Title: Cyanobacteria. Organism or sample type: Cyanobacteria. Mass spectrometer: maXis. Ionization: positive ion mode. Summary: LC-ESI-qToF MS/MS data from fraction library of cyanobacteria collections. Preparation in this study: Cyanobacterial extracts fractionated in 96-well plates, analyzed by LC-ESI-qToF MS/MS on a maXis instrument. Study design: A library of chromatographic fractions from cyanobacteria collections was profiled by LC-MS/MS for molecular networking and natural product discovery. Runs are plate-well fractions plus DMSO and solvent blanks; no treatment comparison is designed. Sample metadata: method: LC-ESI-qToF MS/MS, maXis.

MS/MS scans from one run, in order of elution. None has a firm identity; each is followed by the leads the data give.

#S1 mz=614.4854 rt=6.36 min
"614.4830","999" [precursor]
"612.4664","162"
"612.3815","40"
"599.4666","41"
"598.4580","163" [C30H64NO10+ loss of CH4]
"597.4573","274" [C31H65O10+ loss of NH3]
"595.4358","44"
"594.7305","31"
"416.2512","48" [C17H38NO10+ loss of C14H30]
"415.2532","135" [C18H39O10+ loss of C13H29N]
"397.2493","27"
"385.1825","55"
"347.1565","27"
"316.2883","27"
"315.2825","28"
"309.1895","48" [C14H29O7+]
"271.2603","29" [C17H35O2+]
"265.1628","41" [C12H25O6+]
"221.1364","47" [C10H21O5+]
"177.1111","66" [C8H17O4+]
"133.0870","164" [C6H13O3+]
"109.9520","25"
Result: Tentative composition C31H68NO10+. Likely class: Organooxygen compounds. This scan alone may not settle the call.

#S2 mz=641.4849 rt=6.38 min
"641.4843","578" [precursor]
"639.4081","999"
"597.4525","40" [C31H65O10+ loss of C2H4O]
"575.4110","161" [C31H59O9+ loss of C2H10O2]
"573.3945","44"
"459.2804","304" [C20H43O11+ loss of C13H26]
"441.3141","51"
"403.3434","53" [C23H47O5+]
"385.1782","42"
"315.2881","103" [C19H39O3+]
"309.1925","149" [C14H29O7+]
"271.2581","74"
"271.1574","52"
"265.1646","48" [C12H25O6+]
"221.1370","190" [C10H21O5+]
"220.1205","41"
"183.2108","56" [C13H27+]
"178.1161","52"
"177.1136","194" [C8H17O4+]
"175.0986","59"
"133.0850","198" [C6H13O3+]
"117.0893","58" [C6H13O2+]
Result: Tentative composition C33H69O11+.
Structure candidates for C33H68O11 [M+H]+, most likely first: 0.19 C13-Alcohol-10-ethoxylate, CCCCCCCCCCCCCOCCOCCOCCOCCOCCOCCOCCOCCOCCOCCO; 0.04 CCCCCCCCCCCC(C)OCCOCCOCCOCCOCCOCCOCCOCCOCCOCCO; 0.04 CC(C)CCCCCCCCCCOCCOCCOCCOCCOCCOCCOCCOCCOCCOCCO; 0.73 none of these

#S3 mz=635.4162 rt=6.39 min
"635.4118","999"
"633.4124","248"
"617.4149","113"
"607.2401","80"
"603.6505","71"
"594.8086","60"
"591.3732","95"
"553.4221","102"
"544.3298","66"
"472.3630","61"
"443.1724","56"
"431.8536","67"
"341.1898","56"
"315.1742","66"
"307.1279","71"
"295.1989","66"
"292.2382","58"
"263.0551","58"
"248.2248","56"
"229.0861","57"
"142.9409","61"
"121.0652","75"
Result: Tentative composition C31H64KO10+. This ion alone may not settle the call.

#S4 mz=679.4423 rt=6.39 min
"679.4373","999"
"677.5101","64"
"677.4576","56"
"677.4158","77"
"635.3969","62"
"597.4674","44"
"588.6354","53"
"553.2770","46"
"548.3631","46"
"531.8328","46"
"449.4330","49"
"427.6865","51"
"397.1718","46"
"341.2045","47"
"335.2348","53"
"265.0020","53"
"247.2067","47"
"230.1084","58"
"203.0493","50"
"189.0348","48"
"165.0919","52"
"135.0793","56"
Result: Tentative composition C33H68KO11+. This ion alone may not settle the call.

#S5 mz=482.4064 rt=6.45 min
"482.4050","322" [precursor]
"480.3830","64"
"468.3918","25"
"467.3871","71"
"466.3811","368"
"465.3780","999" [C25H53O7+ loss of NH3]
"464.3610","24"
"463.3620","128"
"398.1715","25"
"377.3323","26"
"315.2838","32"
"285.1799","28"
"284.1790","69"
"283.1750","400" [C12H27O7+ loss of C13H29N]
"271.2581","41"
"265.1640","29"
"227.2395","30"
"221.1363","23"
"195.1189","27"
"183.2094","41" [C13H27+]
"177.1102","109"
"133.0858","74"
Result: C25H56NO7+; most likely C25H52O7 as [M+NH4]+. No structure assigned. Likely class: Organooxygen compounds.
Structure candidates for C25H52O7 [M+NH4]+, most likely first: 0.33 CCCCCCCCCCCCCOCCOCCOCCOCCOCCOCCO; 0.15 CC(C)CCCCCCCCCCOCCOCCOCCOCCOCCOCCO; 0.52 none of these

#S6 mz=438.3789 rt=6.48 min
"438.3743","258" [precursor]
"435.2726","78"
"433.2015","78"
"423.3459","142"
"422.3528","207"
"421.3508","999" [C23H49O6+ loss of NH3]
"419.3395","129"
"379.1693","90"
"367.1455","90"
"350.7479","90"
"318.1883","100"
"315.3024","96"
"293.9760","78"
"271.2591","80"
"239.1482","466" [C10H23O6+ loss of C13H29N]
"212.1564","113"
"199.1293","88"
"184.0632","76"
"177.1093","90"
"134.0995","117"
"133.0861","180"
"120.0796","76"
Result: C23H52NO6+; most likely C23H48O6 as [M+NH4]+. No structure assigned. Likely class: Organooxygen compounds. This scan alone may not settle the call.
Structure candidates for C23H48O6 [M+NH4]+, most likely first: 0.34 2-[2-[2-[2-(2-tridecoxyethoxy)ethoxy]ethoxy]ethoxy]ethanol, CCCCCCCCCCCCCOCCOCCOCCOCCOCCO; 0.03 CCCCCCCCCCC(C)COCCOCCOCCOCCOCCO (in silico); 0.63 none of these

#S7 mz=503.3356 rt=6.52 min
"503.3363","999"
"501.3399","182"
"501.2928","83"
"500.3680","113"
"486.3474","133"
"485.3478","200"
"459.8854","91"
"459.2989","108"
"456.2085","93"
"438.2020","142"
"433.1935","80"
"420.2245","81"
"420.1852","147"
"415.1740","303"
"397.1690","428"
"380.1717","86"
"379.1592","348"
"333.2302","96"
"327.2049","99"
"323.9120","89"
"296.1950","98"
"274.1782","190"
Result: Tentative composition C25H52KO7+. This ion alone may not settle the call. Some main peaks are unassigned, so the spectrum may be mixed.

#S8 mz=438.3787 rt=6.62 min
"438.3787","117" [precursor]
"422.3538","414"
"421.3525","999" [C23H49O6+ loss of NH3]
"417.2556","88"
"375.8302","67"
"370.2487","67"
"318.1778","67"
"259.9624","75"
"241.1519","77"
"240.1535","138"
"239.1486","309" [C10H23O6+ loss of C13H29N]
"227.2313","63"
"225.2228","65" [C15H29O+]
"200.9873","63"
"196.1273","77"
"195.1184","73"
"189.1581","63"
"183.2110","65" [C13H27+]
"177.1127","83"
"167.0001","75"
"151.1213","68"
"133.0897","162"
Result: C23H52NO6+; most likely C23H48O6 as [M+NH4]+. No structure assigned. Likely class: Organooxygen compounds.
Structure candidates for C23H48O6 [M+NH4]+, most likely first: 0.37 2-[2-[2-[2-(2-tridecoxyethoxy)ethoxy]ethoxy]ethoxy]ethanol, CCCCCCCCCCCCCOCCOCCOCCOCCOCCO; 0.03 CCCCCCCCCCC(C)COCCOCCOCCOCCOCCO (in silico); 0.60 none of these

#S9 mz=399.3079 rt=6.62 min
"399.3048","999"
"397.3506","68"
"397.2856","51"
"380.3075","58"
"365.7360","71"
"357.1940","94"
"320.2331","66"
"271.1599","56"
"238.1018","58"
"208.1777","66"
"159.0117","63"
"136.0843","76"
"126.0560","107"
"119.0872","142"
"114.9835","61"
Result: Tentative composition C21H44NaO5+. This ion alone may not settle the call.

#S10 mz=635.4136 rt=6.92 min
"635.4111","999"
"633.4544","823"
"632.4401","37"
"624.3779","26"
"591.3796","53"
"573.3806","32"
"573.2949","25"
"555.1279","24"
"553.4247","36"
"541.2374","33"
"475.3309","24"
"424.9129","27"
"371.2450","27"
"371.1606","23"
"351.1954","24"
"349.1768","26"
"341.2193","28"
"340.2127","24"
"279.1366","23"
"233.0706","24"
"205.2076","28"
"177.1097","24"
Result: Tentative composition C31H64KO10+. This ion alone may not settle the call.

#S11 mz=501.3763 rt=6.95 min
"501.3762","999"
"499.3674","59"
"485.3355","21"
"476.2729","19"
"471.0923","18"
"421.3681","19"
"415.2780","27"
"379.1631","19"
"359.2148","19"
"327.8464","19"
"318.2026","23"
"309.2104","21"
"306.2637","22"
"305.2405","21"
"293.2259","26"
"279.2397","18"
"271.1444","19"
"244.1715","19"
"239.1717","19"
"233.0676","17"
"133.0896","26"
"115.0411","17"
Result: Ion formula C26H54NaO7+; adduct and structure open. This ion alone may not settle the call.

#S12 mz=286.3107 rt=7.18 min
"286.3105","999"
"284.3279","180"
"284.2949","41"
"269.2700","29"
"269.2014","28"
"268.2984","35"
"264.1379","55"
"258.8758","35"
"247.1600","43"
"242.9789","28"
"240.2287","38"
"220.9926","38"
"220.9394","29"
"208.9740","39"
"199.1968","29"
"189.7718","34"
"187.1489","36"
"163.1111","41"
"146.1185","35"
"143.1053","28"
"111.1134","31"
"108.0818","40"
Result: Ion formula C18H40NO+; adduct and structure open. This scan alone may not settle the call.

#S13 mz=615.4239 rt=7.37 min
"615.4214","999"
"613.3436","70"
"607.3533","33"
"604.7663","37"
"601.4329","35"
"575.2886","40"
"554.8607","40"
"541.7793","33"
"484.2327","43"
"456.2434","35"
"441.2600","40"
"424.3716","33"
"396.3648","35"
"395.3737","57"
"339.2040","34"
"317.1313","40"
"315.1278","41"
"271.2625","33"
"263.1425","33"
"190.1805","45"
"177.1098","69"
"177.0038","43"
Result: Tentative composition C32H64KO8+. This ion alone may not settle the call.

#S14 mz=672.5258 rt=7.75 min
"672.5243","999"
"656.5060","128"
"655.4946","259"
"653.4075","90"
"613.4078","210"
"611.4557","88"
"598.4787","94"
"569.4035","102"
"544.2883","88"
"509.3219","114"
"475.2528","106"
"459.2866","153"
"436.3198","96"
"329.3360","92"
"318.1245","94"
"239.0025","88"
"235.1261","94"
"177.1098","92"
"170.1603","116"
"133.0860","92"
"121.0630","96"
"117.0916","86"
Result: Tentative composition C34H74NO11+. The call may need more than this one scan.

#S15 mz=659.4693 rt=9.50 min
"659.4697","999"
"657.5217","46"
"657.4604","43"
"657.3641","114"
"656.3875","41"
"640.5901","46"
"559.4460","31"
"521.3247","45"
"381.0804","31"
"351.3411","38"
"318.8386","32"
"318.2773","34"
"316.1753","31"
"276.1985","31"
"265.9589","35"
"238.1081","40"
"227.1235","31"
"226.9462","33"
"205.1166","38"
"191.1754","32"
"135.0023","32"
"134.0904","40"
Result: Tentative composition C34H68NaO10+. This ion alone may not settle the call.

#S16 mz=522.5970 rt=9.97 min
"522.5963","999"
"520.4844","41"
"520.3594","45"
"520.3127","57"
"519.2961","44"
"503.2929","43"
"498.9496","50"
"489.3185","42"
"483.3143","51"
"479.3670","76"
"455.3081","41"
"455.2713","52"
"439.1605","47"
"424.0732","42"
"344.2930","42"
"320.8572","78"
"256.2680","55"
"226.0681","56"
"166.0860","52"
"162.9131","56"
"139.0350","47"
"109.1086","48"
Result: Tentative composition C36H76N+. This scan alone may not settle the call.

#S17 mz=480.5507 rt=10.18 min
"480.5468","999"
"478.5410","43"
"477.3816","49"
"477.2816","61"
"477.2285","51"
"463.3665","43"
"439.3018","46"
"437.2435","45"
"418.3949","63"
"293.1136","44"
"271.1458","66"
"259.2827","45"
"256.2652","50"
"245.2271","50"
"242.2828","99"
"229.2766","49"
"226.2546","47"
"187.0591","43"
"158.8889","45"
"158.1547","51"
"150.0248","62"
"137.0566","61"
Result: Tentative composition C33H70N+. This scan alone may not settle the call.

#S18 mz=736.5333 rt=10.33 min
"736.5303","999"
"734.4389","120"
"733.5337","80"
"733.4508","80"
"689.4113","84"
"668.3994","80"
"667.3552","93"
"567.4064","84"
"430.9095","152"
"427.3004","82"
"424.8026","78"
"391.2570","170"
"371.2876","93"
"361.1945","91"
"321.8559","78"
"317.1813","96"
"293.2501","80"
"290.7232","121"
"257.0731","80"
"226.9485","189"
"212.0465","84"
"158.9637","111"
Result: Tentative composition C40H75NNaO9+. This ion alone may not settle the call.

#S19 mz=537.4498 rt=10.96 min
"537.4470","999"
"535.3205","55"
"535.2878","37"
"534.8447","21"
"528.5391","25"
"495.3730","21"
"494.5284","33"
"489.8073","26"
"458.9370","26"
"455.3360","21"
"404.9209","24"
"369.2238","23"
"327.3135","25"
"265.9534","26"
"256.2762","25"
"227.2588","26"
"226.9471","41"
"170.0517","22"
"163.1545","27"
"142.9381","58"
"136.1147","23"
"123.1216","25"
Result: Tentative composition C33H61O5+. This scan alone may not settle the call.

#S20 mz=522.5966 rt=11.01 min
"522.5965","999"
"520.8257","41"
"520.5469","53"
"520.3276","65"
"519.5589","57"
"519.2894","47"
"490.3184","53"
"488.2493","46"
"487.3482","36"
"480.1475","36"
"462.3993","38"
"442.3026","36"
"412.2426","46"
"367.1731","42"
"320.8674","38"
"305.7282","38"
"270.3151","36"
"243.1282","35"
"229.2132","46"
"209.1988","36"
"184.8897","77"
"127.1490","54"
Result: Tentative composition C36H76N+. This scan alone may not settle the call.

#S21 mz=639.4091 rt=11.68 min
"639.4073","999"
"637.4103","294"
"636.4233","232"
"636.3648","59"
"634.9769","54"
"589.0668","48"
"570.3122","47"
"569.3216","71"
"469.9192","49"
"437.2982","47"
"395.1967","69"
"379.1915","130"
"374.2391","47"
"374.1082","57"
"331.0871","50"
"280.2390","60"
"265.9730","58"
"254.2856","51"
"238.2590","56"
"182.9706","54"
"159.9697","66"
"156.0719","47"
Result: Tentative composition C33H60NaO10+. This scan alone may not settle the call.

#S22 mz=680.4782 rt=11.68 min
"677.4806","58"
"677.4351","81"
"665.4602","102"
"664.4555","678" [C41H63NO4P+ loss of CH4]
"663.4520","999" [C42H64O4P+ loss of NH3]
"639.4110","46"
"637.4231","65"
"609.3919","81"
"608.3906","73" [C37H55NO4P+ loss of C5H12]
"607.3925","203" [C38H56O4P+ loss of C4H11N]
"552.3268","158" [C33H47NO4P+ loss of C9H20]
"551.3301","367" [C34H48O4P+ loss of C8H19N]
"498.2691","52"
"497.2701","78"
"496.4556","43" [C34H58NO+ loss of C8H9O3P]
"496.2690","300"
"495.2654","947" [C30H40O4P+ loss of C12H27N]
"441.2158","63" [C26H34O4P+]
"440.2082","116"
"439.2040","246" [C26H32O4P+]
"384.1448","56"
"383.1396","60" [C22H24O4P+]
Result: Tentative composition C42H67NO4P+. Likely class: Organic phosphoric acids and derivatives.
